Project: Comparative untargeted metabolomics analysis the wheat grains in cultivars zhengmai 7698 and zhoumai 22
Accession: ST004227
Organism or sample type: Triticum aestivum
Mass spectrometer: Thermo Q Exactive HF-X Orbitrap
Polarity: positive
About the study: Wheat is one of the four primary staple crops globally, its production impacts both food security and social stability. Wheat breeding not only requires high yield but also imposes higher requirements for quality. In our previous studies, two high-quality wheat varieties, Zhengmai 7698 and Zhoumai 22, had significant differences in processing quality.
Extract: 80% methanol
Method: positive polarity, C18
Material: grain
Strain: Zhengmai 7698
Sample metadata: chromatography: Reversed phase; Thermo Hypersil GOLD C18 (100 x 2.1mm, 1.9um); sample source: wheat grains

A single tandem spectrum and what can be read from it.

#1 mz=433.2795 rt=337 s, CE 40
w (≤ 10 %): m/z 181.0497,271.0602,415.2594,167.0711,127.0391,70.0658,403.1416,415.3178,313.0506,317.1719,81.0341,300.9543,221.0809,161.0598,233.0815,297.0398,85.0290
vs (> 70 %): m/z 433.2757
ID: Low-mass fragments fit 167.0711 C9H11O3+, 127.0391 C6H7O3+, 85.0290 C4H5O2+, 81.0341 C5H5O+, 70.0658 C4H8N+. The spectrum may be mixed.
